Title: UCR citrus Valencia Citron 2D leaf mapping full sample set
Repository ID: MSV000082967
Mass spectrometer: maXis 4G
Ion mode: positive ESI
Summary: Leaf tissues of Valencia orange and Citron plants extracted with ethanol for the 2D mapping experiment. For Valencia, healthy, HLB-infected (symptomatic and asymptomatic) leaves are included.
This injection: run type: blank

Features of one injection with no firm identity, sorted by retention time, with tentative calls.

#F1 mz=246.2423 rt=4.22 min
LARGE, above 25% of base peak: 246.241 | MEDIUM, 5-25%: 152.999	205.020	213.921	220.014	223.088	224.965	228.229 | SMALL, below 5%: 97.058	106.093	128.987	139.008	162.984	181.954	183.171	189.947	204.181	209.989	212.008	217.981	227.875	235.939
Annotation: Best ion formula, uncertain: C14H32NO2+. This scan alone may not settle the call.

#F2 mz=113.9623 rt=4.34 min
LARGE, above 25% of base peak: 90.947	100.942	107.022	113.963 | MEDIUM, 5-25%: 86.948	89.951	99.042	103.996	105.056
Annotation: Likely inorganic or metal-containing ion. This scan alone may not settle the call. Confidence 0.53.

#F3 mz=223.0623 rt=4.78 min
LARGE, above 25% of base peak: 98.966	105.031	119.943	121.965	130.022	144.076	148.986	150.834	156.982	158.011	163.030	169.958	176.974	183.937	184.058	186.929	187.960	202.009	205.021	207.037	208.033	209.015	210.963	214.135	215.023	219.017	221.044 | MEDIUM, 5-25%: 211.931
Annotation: Likely siloxane background ion. This scan alone may not settle the call. Confidence 0.93.

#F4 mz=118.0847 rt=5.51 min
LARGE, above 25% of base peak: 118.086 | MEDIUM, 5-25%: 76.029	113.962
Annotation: Best ion formula, uncertain: C5H12NO2+.

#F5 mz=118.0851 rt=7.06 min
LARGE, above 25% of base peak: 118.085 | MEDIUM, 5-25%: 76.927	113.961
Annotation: Best ion formula, uncertain: C5H12NO2+. This scan alone may not settle the call.

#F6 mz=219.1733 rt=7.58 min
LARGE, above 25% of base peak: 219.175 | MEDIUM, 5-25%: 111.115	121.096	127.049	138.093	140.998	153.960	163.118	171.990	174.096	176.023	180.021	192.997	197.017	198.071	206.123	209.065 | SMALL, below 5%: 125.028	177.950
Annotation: Best ion formula, uncertain: C15H23O+. This scan alone may not settle the call.

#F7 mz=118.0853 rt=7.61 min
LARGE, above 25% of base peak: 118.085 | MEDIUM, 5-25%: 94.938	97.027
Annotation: Best ion formula, uncertain: C5H12NO2+. This scan alone may not settle the call.

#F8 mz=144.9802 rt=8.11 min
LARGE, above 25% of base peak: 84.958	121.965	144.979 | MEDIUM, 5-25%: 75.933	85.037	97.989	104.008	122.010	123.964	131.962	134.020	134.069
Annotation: Best ion formula, uncertain: C2H7ClO3P+. This scan alone may not settle the call. Some main peaks are unassigned, so the spectrum may be mixed.

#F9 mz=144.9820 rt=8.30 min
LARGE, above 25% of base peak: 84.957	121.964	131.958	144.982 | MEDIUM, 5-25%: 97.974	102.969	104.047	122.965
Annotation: Likely inorganic or metal-containing ion. Confidence 0.80.

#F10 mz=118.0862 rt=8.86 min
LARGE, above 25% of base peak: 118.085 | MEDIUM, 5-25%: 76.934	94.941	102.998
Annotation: The ion is C5H12NO2+. This scan alone may not settle the call.

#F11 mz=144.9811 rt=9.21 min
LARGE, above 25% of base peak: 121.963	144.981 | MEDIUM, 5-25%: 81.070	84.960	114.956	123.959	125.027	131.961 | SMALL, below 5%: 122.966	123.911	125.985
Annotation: Likely inorganic or metal-containing ion. Confidence 0.80.

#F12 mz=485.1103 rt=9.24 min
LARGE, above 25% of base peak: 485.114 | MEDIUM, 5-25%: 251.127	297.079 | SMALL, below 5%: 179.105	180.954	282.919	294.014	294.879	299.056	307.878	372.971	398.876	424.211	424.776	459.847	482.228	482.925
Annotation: Best ion formula, uncertain: C23H21F3N2NaO3S+. Another ion of the same compound would help confirm this.

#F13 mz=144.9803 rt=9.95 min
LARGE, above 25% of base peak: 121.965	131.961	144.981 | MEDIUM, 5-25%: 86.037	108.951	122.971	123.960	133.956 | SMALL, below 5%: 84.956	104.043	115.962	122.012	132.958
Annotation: Likely inorganic or metal-containing ion. Confidence 0.80.

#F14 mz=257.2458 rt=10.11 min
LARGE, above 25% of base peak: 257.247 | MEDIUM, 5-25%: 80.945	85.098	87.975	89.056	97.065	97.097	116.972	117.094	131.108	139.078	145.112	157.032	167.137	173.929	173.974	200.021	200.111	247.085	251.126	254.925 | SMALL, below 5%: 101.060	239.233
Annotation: The ion is C16H33O2+. This scan alone may not settle the call.

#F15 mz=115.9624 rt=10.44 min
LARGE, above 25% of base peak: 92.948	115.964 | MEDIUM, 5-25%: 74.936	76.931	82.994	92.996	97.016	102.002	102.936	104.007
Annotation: Likely inorganic or metal-containing ion. This scan alone may not settle the call. Confidence 0.65.
